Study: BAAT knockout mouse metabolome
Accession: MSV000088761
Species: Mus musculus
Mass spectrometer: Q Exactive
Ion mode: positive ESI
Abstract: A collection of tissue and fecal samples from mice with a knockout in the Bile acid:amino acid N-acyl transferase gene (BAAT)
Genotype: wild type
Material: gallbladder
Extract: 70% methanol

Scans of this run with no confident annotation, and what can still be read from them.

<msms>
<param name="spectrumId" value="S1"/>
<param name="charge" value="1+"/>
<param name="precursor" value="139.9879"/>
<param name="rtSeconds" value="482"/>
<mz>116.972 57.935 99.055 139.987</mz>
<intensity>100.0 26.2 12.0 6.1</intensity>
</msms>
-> Reads as inorganic or metal-containing ion. Estimated probability 0.80.

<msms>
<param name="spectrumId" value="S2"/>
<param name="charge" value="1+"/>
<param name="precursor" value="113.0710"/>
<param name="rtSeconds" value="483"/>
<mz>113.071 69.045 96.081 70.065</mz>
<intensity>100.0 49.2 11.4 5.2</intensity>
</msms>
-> [M+H]+ of C5H8N2O, probably OCCn1ccnc1. Class: Azoles. Estimated probability 0.75.
Peak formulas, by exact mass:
  113.071: C5H9N2O+ precursor
  70.065: C4H8N+ (loss of HNCO)
  69.045: C3H5N2+ (loss of C2H4O)
Structure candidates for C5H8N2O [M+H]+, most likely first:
  OCCn1ccnc1, p=75%
  other, p=25%

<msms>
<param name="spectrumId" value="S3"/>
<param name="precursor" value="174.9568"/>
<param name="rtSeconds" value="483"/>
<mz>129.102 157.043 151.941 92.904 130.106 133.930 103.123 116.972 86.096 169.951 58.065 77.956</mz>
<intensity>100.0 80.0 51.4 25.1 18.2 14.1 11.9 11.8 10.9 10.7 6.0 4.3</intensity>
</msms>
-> Reads as inorganic or metal-containing ion. A better scan would help confirm this. Estimated probability 0.78.

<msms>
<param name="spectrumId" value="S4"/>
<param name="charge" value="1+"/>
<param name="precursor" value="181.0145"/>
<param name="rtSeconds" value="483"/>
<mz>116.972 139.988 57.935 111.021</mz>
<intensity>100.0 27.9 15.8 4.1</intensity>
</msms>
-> Reads as inorganic or metal-containing ion. Estimated probability 0.80.

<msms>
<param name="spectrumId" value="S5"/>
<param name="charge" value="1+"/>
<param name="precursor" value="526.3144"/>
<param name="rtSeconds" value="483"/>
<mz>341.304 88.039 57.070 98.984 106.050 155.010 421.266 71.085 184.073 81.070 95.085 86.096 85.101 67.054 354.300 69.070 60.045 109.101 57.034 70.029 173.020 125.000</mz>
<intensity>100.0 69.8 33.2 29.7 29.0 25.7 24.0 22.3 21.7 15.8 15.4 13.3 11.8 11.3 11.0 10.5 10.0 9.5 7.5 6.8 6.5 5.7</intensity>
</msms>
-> Tentatively the lipid LPS 18:0 (C24H48NO9P, [M+H]+). Estimated probability 0.69.
Peak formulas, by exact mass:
  354.300: C21H40NO3+
  341.304: C21H41O3+
  184.073: C5H15NO4P+
  173.020: C3H10O6P+
  155.010: C3H8O5P+
  125.000: C2H6O4P+
  109.101: C8H13+
  106.050: C3H8NO3+
  98.984: H4O4P+
  95.085: C7H11+
  88.039: C3H6NO2+
  86.096: C5H12N+
  85.101: C6H13+
  81.070: C6H9+
  71.085: C5H11+
  70.029: C3H4NO+
  69.070: C5H9+
  67.054: C5H7+
  60.045: C2H6NO+
  57.070: C4H9+
  57.034: C3H5O+

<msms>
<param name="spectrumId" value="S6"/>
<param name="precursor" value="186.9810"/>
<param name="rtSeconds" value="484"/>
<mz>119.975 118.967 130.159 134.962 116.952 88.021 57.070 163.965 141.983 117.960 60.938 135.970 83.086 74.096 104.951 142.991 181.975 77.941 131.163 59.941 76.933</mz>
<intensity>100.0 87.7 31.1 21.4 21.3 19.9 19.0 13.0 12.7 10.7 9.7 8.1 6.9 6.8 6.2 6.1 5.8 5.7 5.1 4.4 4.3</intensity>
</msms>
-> Reads as inorganic or metal-containing ion. Estimated probability 0.80.

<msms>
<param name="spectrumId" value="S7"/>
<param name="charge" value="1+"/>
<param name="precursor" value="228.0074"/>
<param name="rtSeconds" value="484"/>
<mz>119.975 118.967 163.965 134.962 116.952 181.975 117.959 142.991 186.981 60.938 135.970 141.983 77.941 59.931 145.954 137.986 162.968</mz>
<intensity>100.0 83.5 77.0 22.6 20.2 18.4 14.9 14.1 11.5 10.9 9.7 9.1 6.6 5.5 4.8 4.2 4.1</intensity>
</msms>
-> Reads as inorganic or metal-containing ion. Estimated probability 0.80.

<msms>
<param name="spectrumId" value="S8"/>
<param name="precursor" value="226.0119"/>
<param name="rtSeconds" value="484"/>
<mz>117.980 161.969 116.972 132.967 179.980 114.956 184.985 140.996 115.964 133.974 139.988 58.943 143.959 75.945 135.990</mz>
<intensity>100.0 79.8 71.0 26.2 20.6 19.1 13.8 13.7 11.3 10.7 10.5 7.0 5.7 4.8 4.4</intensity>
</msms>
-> Reads as inorganic or metal-containing ion. Estimated probability 0.80.

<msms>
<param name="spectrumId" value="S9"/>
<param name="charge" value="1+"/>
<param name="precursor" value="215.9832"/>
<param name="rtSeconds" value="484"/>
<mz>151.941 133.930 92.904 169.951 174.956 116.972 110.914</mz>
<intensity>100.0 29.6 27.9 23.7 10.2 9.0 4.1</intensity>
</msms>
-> Reads as inorganic or metal-containing ion. Estimated probability 0.80.

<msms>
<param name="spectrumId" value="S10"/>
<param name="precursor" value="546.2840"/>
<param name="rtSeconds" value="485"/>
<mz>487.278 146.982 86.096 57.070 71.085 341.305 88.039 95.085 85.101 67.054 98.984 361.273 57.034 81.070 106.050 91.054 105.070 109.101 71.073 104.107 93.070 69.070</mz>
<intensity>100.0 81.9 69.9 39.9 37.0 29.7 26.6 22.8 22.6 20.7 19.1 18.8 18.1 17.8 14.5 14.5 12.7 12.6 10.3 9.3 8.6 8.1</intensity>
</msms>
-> Ion formula probably C26H45NO9P+. A better scan would help confirm this. Estimated probability 0.87.
Peak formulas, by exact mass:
  361.273: C23H37O3+
  341.305: C21H41O3+
  109.101: C8H13+
  106.050: C3H8NO3+
  105.070: C8H9+
  104.107: C5H14NO+
  98.984: H4O4P+
  95.085: C7H11+
  93.070: C7H9+
  91.054: C7H7+
  88.039: C3H6NO2+
  86.096: C5H12N+
  85.101: C6H13+
  81.070: C6H9+
  71.085: C5H11+
  69.070: C5H9+
  67.054: C5H7+
  57.070: C4H9+
  57.034: C3H5O+

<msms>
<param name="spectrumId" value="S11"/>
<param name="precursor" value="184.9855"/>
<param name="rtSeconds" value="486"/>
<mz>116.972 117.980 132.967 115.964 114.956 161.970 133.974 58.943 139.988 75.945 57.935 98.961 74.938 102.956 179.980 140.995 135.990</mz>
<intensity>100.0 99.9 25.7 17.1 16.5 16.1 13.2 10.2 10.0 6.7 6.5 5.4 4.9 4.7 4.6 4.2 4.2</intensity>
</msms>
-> Reads as inorganic or metal-containing ion. Estimated probability 0.80.

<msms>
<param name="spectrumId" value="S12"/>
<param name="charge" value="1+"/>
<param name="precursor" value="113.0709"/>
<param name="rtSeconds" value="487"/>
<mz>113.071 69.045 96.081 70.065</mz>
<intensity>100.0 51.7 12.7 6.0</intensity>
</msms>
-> [M+H]+ of C5H8N2O, probably OCCn1ccnc1. Class: Azoles. Estimated probability 0.75.
Peak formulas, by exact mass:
  113.071: C5H9N2O+ precursor
  70.065: C4H8N+ (loss of HNCO)
  69.045: C3H5N2+ (loss of C2H4O)
Structure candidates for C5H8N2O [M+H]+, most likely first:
  OCCn1ccnc1, p=75%
  other, p=25%

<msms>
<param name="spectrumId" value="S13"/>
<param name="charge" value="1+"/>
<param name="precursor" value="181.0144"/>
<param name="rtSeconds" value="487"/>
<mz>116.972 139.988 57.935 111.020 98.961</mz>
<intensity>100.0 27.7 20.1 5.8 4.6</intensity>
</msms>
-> Reads as inorganic or metal-containing ion. Estimated probability 0.80.

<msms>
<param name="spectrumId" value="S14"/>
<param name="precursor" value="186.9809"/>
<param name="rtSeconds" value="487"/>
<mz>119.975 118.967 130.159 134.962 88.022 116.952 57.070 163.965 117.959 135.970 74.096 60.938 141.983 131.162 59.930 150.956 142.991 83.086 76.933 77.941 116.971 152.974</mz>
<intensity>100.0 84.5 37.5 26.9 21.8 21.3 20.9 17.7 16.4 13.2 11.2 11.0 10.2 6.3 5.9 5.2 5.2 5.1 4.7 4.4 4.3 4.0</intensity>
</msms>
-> Reads as inorganic or metal-containing ion. Estimated probability 0.80.

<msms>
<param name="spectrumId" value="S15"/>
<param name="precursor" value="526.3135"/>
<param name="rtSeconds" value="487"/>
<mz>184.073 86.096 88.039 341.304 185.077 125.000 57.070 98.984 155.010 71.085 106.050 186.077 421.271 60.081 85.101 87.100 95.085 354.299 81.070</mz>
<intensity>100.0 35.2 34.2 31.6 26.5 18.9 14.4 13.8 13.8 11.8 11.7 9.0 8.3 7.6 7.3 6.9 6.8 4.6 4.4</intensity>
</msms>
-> Tentatively the lipid LPS 18:0 (C24H48NO9P, [M+H]+). Estimated probability 0.55.
Peak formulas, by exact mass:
  421.271: C21H42O6P+
  341.304: C21H41O3+
  184.073: C5H15NO4P+
  155.010: C3H8O5P+
  125.000: C2H6O4P+
  106.050: C3H8NO3+
  98.984: H4O4P+
  95.085: C7H11+
  88.039: C3H6NO2+
  86.096: C5H12N+
  85.101: C6H13+
  81.070: C6H9+
  71.085: C5H11+
  60.081: C3H10N+
  57.070: C4H9+
